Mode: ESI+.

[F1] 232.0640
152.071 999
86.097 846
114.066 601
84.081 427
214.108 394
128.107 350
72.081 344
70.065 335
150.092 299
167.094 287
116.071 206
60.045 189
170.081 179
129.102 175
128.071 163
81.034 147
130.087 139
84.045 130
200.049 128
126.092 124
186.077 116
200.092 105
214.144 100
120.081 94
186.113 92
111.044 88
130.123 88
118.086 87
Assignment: Small ions: 170.081 C8H12NO3+, 152.071 C8H10NO2+, 150.092 C9H12NO+, 130.087 C6H12NO2+, 128.107 C7H14NO+, 128.071 C6H10NO2+, 126.092 C7H12NO+, 120.081 C8H10N+, 118.086 C5H12NO2+, 116.071 C5H10NO2+, 111.044 C6H7O2+, 86.097 C5H12N+, 84.081 C5H10N+, 84.045 C4H6NO+, 81.034 C5H5O+, 72.081 C4H10N+, 70.065 C4H8N+, 60.045 C2H6NO+. Elutes at 0.5 min.

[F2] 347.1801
86.097 999 C5H12N+
186.113 690 C9H16NO3+ (loss of C6H11NO4)
72.081 549 C4H10N+
201.124 487 C9H17N2O3+ (loss of C6H10O4)
293.150 380 C15H21N2O4+ (loss of 3 H2O)
185.165 376 C10H21N2O+ (loss of C5H6O6)
116.071 316 C5H10NO2+
84.081 281 C5H10N+
150.091 249 C9H12NO+ (loss of C6H15NO6)
311.160 236 C15H23N2O5+ (loss of 2 H2O)
169.050 205 C8H9O4+ (loss of C7H18N2O3)
70.065 189 C4H8N+
329.170 158 C15H25N2O6+ (loss of H2O)
204.123 158 C9H18NO4+ (loss of C6H9NO3)
213.160 120 C11H21N2O2+ (loss of C4H6O5)
295.165 115
60.045 112 C2H6NO+
74.060 104 C3H8NO+
215.139 99 C10H19N2O3+ (loss of C5H8O4)
132.102 97 C6H14NO2+
129.103 86 C6H13N2O+
168.102 86 C9H14NO2+ (loss of C6H13NO5)
187.116 85
294.153 80
188.104 79
216.098 75
229.119 75 C10H17N2O4+ (loss of C5H10O3)
110.072 74
Assignment: Ion formula probably C15H27N2O7+. A better scan would help confirm this. (p = 0.72). Elutes at 0.6 min.

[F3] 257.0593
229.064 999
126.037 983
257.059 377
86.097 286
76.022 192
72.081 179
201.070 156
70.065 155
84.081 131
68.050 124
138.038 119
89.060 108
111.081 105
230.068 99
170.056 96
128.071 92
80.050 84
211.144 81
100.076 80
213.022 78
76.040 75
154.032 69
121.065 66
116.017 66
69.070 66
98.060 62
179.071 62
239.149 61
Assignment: Precursor loses CO to 229.064. Formula candidates: C10H13N2O4S+ 0.80. The first would be C10H12N2O4S as [M+H]+. Under C10H13N2O4S+: peaks explained: 229.064 C9H13N2O3S+, 213.022 C9H9O4S+, 201.070 C8H13N2O2S+, 179.071 C10H11O3+, 154.032 C7H8NOS+, 138.038 C7H8NS+, 128.071 C6H10NO2+, 126.037 C6H8NS+, 121.065 C8H9O+, 116.017 C4H6NOS+, 111.081 C7H11O+, 100.076 C5H10NO+, 98.060 C5H8NO+, 89.060 C4H9O2+, 84.081 C5H10N+, 80.050 C5H6N+, 76.040 C2H6NO2+, 76.022 C2H6NS+, 72.081 C4H10N+, 70.065 C4H8N+, 69.070 C5H9+, 68.050 C4H6N+. Elutes at 1.1 min.

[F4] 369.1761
116.071 999 C5H10NO2+
197.093 439 C9H13N2O3+ (loss of C7H12N2O3)
70.066 396 C4H8N+
173.093 264 C7H13N2O3+ (loss of C9H12N2O3)
127.087 196 C6H11N2O+
72.081 136 C4H10N+
86.097 113 C5H12N+
84.081 95 C5H10N+
169.134 71 C9H17N2O+
129.102 61 C6H13N2O+
120.081 51 C8H10N+
136.076 48 C8H10NO+
198.097 42
130.087 41 C6H12NO2+
117.074 40
197.129 38
155.082 37
341.874 37
324.168 32
291.986 32
91.889 32
84.045 32
240.281 30
63.910 26
91.864 25
61.899 23
Assignment: Ion C16H25N4O6+, likely [M+H]+ of C16H24N4O6; structure open. (p = 0.83). Elutes at 1.7 min.

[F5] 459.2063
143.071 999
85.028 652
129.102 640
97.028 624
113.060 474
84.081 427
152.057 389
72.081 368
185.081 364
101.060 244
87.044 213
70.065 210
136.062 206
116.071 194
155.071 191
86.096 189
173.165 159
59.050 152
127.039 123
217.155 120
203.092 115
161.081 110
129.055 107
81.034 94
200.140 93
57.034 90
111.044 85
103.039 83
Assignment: Small ions: 155.071 C8H11O3+, 143.071 C7H11O3+, 136.062 C5H6N5+, 129.102 C6H13N2O+, 129.055 C6H9O3+, 127.039 C6H7O3+, 116.071 C5H10NO2+, 113.060 C6H9O2+, 111.044 C6H7O2+, 103.039 C4H7O3+, 101.060 C5H9O2+, 97.028 C5H5O2+, 87.044 C4H7O2+, 86.096 C5H12N+, 85.028 C4H5O2+, 84.081 C5H10N+, 81.034 C5H5O+, 72.081 C4H10N+, 70.065 C4H8N+, 59.050 C3H7O+, 57.034 C3H5O+. Formula candidates: C23H31N4O4S+ 0.42. Elutes at 0.5 min.

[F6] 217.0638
130.050 999 C5H8NO3+ (loss of C3H5NS)
114.037 857 C5H8NS+ (loss of C3H5NO3)
148.061 557
84.045 389 C4H6NO+ (loss of C4H7NO2S)
102.055 292 C4H8NO2+ (loss of C4H5NOS)
127.039 282 C6H7O3+ (loss of C2H6N2S)
217.064 211 C8H13N2O3S+ (precursor)
72.081 194 C4H10N+ (loss of C4H3NO3S)
121.065 137 C8H9O+ (loss of H4N2O2S)
71.049 130 C4H7O+ (loss of C4H6N2O2S)
172.043 118 C7H10NO2S+ (loss of CH3NO)
198.077 104
118.050 101 C4H8NO3+ (loss of C4H5NS)
143.064 96 C6H11N2S+ (loss of C2H2O3)
70.065 82 C4H8N+ (loss of C4H5NO3S)
145.050 76
171.059 70 C7H11N2OS+ (loss of CH2O2)
172.133 69
99.044 67 C5H7O2+ (loss of C3H6N2OS)
86.097 65 C5H12N+ (loss of C3HNO3S)
84.081 62 C5H10N+ (loss of C3H3NO3S)
175.124 58
96.044 56 C5H6NO+ (loss of C3H7NO2S)
200.039 55 C8H10NO3S+ (loss of NH3)
97.076 51 C5H9N2+ (loss of C3H4O3S)
135.081 41
115.041 40
181.087 40
Assignment: Ion formula probably C8H13N2O3S+. A better scan would help confirm this. (p = 0.74). Elutes at 0.8 min.

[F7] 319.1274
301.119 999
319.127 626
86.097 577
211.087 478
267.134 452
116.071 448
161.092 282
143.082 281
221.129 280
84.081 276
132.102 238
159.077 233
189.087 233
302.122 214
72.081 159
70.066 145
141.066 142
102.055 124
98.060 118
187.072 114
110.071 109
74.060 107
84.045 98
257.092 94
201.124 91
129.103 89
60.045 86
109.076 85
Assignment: Likely metal adduct ion. (p = 0.55). Elutes at 0.7 min.

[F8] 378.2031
181.086 999 C10H13O3+ (loss of C9H15N3O2)
136.076 604 C8H10NO+
116.071 576 C5H10NO2+
199.097 456 C10H15O4+ (loss of C9H13N3O)
72.081 314 C4H10N+
235.144 291 C13H19N2O2+ (loss of C6H9NO3)
70.065 188 C4H8N+
86.097 131 C5H12N+
263.139 112 C14H19N2O3+ (loss of C5H9NO2)
84.081 107 C5H10N+
182.090 79
129.102 63 C6H13N2O+
326.971 63
266.024 58
105.912 53
231.976 52
Assignment: Tentatively Tyr-Val-Pro, CC(C)C(NC(=O)C(N)Cc1ccc(O)cc1)C(=O)N1CCCC1C(=O)O or a related isomer (C19H27N3O5, [M+H]+). (p = 0.52). Elutes at 1.6 min.
Chance of each structure for C19H27N3O5 [M+H]+: Val-Tyr-Pro, CC(C)C(N)C(=O)NC(Cc1ccc(O)cc1)C(=O)N1CCCC1C(=O)O 30% | Tyr-Val-Pro, CC(C)C(NC(=O)C(N)Cc1ccc(O)cc1)C(=O)N1CCCC1C(=O)O 11% | none of these 59%

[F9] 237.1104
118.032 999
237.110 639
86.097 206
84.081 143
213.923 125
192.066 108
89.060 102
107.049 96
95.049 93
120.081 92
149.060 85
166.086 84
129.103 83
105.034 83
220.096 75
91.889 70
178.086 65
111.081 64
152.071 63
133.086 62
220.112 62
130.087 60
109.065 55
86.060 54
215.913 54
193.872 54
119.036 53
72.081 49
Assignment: Small ions: 133.086 C6H13O3+, 130.087 C6H12NO2+, 129.103 C6H13N2O+, 120.081 C8H10N+, 111.081 C7H11O+, 109.065 C7H9O+, 107.049 C7H7O+, 95.049 C6H7O+, 89.060 C4H9O2+, 86.097 C5H12N+, 86.060 C4H8NO+, 84.081 C5H10N+. Elutes at 1.8 min.

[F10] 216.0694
151.099 999 C9H13NO+•
72.081 340 C4H10N+ (loss of C5H4O3S)
70.065 297 C4H8N+ (loss of C5H6O3S)
136.076 295 C8H10NO+ (loss of CH4O2S)
121.065 295 C8H9O+ (loss of CH5NO2S)
198.077 289
114.037 239 C5H8NS+ (loss of C4H6O3)
130.050 174 C5H8NO3+ (loss of C4H6S)
86.097 123 C5H12N+ (loss of C4H2O3S)
170.081 98 C8H12NO3+ (loss of CH2S)
148.061 95
152.102 92
111.081 92 C7H11O+ (loss of C2H3NO2S)
96.044 91 C5H6NO+ (loss of C4H8O2S)
116.071 79 C5H10NO2+ (loss of C4H4OS)
181.087 79
84.081 75 C5H10N+ (loss of C4H4O3S)
139.076 68 C8H11O2+ (loss of CH3NOS)
189.044 68
172.043 68 C7H10NO2S+ (loss of C2H4O)
84.044 67 C4H6NO+ (loss of C5H8O2S)
114.055 67 C5H8NO2+ (loss of C4H6OS)
129.102 61
135.081 60 C9H11O+ (loss of H3NO2S)
99.044 56 C5H7O2+ (loss of C4H7NOS)
93.070 51 C7H9+ (loss of C2H5NO3S)
102.055 50 C4H8NO2+ (loss of C5H6OS)
95.049 48 C6H7O+ (loss of C3H7NO2S)
Assignment: Ion formula probably C9H14NO3S+. The call may need more than this one scan. (p = 0.67). Elutes at 0.8 min.

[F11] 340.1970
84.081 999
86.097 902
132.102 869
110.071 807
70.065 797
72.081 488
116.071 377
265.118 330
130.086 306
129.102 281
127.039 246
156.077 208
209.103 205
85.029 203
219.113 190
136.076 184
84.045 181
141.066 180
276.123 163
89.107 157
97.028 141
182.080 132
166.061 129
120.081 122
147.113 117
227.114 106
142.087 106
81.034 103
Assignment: Small ions: 156.077 C6H10N3O2+, 147.113 C6H15N2O2+, 141.066 C6H9N2O2+, 136.076 C8H10NO+, 132.102 C6H14NO2+, 130.086 C6H12NO2+, 129.102 C6H13N2O+, 127.039 C6H7O3+, 120.081 C8H10N+, 116.071 C5H10NO2+, 110.071 C5H8N3+, 97.028 C5H5O2+, 89.107 C4H13N2+, 86.097 C5H12N+, 85.029 C4H5O2+, 84.081 C5H10N+, 84.045 C4H6NO+, 81.034 C5H5O+, 72.081 C4H10N+, 70.065 C4H8N+. Formula candidates: C14H30NO8+ 0.22. Elutes at 0.4 min.

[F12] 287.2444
100.076 999 C5H10NO+ (loss of C9H21N3O)
171.149 888 C9H19N2O+ (loss of C5H12N2O)
130.050 397
84.045 315 C4H6NO+
97.029 311 C5H5O2+ (loss of C9H26N4)
84.081 250 C5H10N+
287.244 214 C14H31N4O2+ (precursor)
70.065 171 C4H8N+
86.097 135 C5H12N+
116.071 107 C5H10NO2+ (loss of C9H21N3)
175.119 86 C6H15N4O2+ (loss of C8H16)
129.102 86 C6H13N2O+ (loss of C8H18N2O)
172.153 85
270.061 82
242.114 75
72.081 75 C4H10N+
101.079 65
269.234 54 C14H29N4O+ (loss of H2O)
206.045 51
110.071 47 C5H8N3+ (loss of C9H23NO2)
130.087 45 C6H12NO2+ (loss of C8H19N3)
260.044 45
114.055 45 C5H8NO2+ (loss of C9H23N3)
158.093 44 C6H12N3O2+ (loss of C8H19N)
152.057 40
137.046 35
126.055 31
114.066 30
Assignment: Tentatively N1,N12-Diacetylspermine, CC(=O)NCCCNCCCCNCCCNC(C)=O (C14H30N4O2, [M+H]+). (p = 0.65). Elutes at 0.3 min.
Chance of each structure for C14H30N4O2 [M+H]+: N1,N12-Diacetylspermine, CC(=O)NCCCNCCCCNCCCNC(C)=O 65% | none of these 35%

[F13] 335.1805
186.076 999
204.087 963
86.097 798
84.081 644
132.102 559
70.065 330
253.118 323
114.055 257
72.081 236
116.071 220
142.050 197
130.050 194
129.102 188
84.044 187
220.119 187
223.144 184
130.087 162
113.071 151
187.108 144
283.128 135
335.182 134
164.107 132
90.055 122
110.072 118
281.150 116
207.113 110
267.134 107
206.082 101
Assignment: Precursor loses 3 H2O to 281.150, C8H13NO5 to 132.102. Small ions: 164.107 C10H14NO+, 142.050 C6H8NO3+, 132.102 C6H14NO2+, 130.087 C6H12NO2+, 130.050 C5H8NO3+, 129.102 C6H13N2O+, 116.071 C5H10NO2+, 114.055 C5H8NO2+, 113.071 C5H9N2O+, 110.072 C5H8N3+, 90.055 C3H8NO2+, 86.097 C5H12N+, 84.081 C5H10N+, 84.044 C4H6NO+, 72.081 C4H10N+, 70.065 C4H8N+. Formula candidates: C14H27N2O7+ 0.25. Elutes at 0.4 min.

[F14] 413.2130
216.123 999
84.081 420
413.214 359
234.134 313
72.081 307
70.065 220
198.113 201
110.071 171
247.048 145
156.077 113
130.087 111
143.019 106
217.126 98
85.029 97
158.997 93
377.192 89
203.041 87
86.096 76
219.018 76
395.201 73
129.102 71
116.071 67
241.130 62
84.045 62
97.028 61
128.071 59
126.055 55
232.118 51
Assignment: Small ions: 156.077 C6H10N3O2+, 130.087 C6H12NO2+, 129.102 C6H13N2O+, 128.071 C6H10NO2+, 126.055 C6H8NO2+, 116.071 C5H10NO2+, 110.071 C5H8N3+, 97.028 C5H5O2+, 86.096 C5H12N+, 85.029 C4H5O2+, 84.081 C5H10N+, 84.045 C4H6NO+, 72.081 C4H10N+, 70.065 C4H8N+. Elutes at 0.2 min.

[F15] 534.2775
143.071 999 C7H11O3+
85.029 236 C4H5O2+
113.060 230 C6H9O2+
87.044 190 C4H7O2+
185.082 146 C9H13O4+
167.071 142 C9H11O3+
243.122 107 C12H19O5+
57.034 85 C3H5O+
72.081 82
59.050 79 C3H7O+
186.084 78
172.173 78
341.001 78
205.129 77
222.018 75
155.071 74 C8H11O3+
144.074 71
179.942 70
338.982 70
368.022 67
309.311 67
188.021 67
125.153 66
159.039 65
86.097 64
137.870 61
54.924 49
Assignment: Ion formula probably C21H44NO14+. (p = 0.66). Elutes at 1.7 min.

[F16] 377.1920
293.150 999 C15H21N2O4+ (loss of CH8O4)
341.171 891 C16H25N2O6+ (loss of 2 H2O)
216.123 815 C10H18NO4+ (loss of C6H11NO4)
116.071 401 C5H10NO2+
215.139 250 C10H19N2O3+ (loss of C6H10O5)
150.092 249 C9H12NO+
137.060 218 C8H9O2+
84.081 218 C5H10N+
72.081 207 C4H10N+
86.097 206 C5H12N+
359.181 181 C16H27N2O7+ (loss of H2O)
342.175 178
294.153 162
143.118 136 C7H15N2O+
198.113 126 C10H16NO3+ (loss of C6H13NO5)
189.124 125 C8H17N2O3+ (loss of C8H12O5)
70.065 114 C4H8N+
180.102 105 C10H14NO2+ (loss of C6H15NO6)
217.127 103
132.102 102 C6H14NO2+
377.192 98 C16H29N2O8+ (precursor)
129.103 75 C6H13N2O+
242.102 74 C11H16NO5+ (loss of C5H13NO3)
323.160 66 C16H23N2O5+ (loss of 3 H2O)
199.121 59
114.092 59 C6H12NO+
120.081 49 C8H10N+
201.124 46 C9H17N2O3+ (loss of C7H12O5)
Assignment: Ion C16H29N2O8+, likely [M+H]+ of C16H28N2O8; structure open. (p = 0.88). Elutes at 0.6 min.
Chance of each structure for C16H28N2O8 [M+H]+: CC(C)C(NCC(=O)C(O)C(O)C(O)CO)C(=O)N1CCCC1C(=O)O (in silico) 9% | CC(C)C(NCC1(O)OC(CO)C(O)C1O)C(=O)N1CCCC1C(=O)O (in silico) 5% | none of these 86%

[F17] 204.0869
169.086 999
186.076 886 C8H12NO4+ (loss of H2O)
188.071 524
151.076 499
109.065 429 C7H9O+ (loss of CH5NO4)
114.055 377 C5H8NO2+ (loss of C3H6O3)
84.044 374 C4H6NO+ (loss of C4H8O4)
146.060 365
60.045 359 C2H6NO+ (loss of C6H8O4)
130.050 310 C5H8NO3+ (loss of C3H6O2)
123.081 291
147.042 279
158.154 275
81.070 253 C6H9+ (loss of C2H5NO5)
126.055 240 C6H8NO2+ (loss of C2H6O3)
142.050 208 C6H8NO3+ (loss of C2H6O2)
163.941 194
133.065 188
95.086 167 C7H11+ (loss of CH3NO5)
204.087 161 C8H14NO5+ (precursor)
84.081 156 C5H10N+ (loss of C3H4O5)
138.055 156 C7H8NO2+ (loss of CH6O3)
93.070 156 C7H9+ (loss of CH5NO5)
72.081 147 C4H10N+ (loss of C4H4O5)
111.081 142 C7H11O+ (loss of CH3NO4)
141.092 138
187.097 132
97.029 125 C5H5O2+ (loss of C3H9NO3)
Assignment: Ion formula probably C8H14NO5+. (p = 0.57). Elutes at 1.4 min.

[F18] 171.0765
171.077 999 C7H11N2O3+ (precursor)
125.071 842 C6H9N2O+ (loss of CH2O2)
96.068 174
116.071 128 C5H10NO2+ (loss of C2HNO)
97.076 65 C5H9N2+ (loss of C2H2O3)
126.074 61
70.065 50 C4H8N+ (loss of C3H3NO3)
109.076 48 C6H9N2+ (loss of CH2O3)
100.076 32
84.081 31
72.081 23
126.092 21
126.103 19
124.087 16
153.066 12
127.087 11
95.060 10
114.066 10
114.055 9
84.045 9
126.067 9
97.072 9
Assignment: Tentatively 1-methyl-5-imidazolelactic acid, Cn1cncc1CC(O)C(=O)O (C7H10N2O3, [M+H]+). (p = 0.63). Elutes at 0.3 min.
Chance of each structure for C7H10N2O3 [M+H]+: 1-methyl-5-imidazolelactic acid, Cn1cncc1CC(O)C(=O)O 63% | none of these 37%

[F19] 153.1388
72.081 999 C4H10N+ (loss of C5H7N)
136.112 354 C9H14N+ (loss of NH3)
113.964 308
82.065 230 C5H8N+ (loss of C4H9N)
153.139 137 C9H17N2+ (precursor)
95.049 133
109.065 93
130.017 92
127.076 84
72.937 81
137.060 80
107.086 80 C8H11+ (loss of CH6N2)
81.070 79 C6H9+ (loss of C3H8N2)
93.070 65 C7H9+ (loss of C2H8N2)
131.975 59
97.065 57
73.084 52
102.022 46
111.081 45
79.054 44 C6H7+ (loss of C3H10N2)
135.092 44
149.962 43
94.065 38
51.941 37
111.044 34
108.081 33
95.086 33
131.951 32
Assignment: Ion formula probably C9H17N2+. This ion alone may not settle the call. (p = 0.84). Elutes at 1.3 min.

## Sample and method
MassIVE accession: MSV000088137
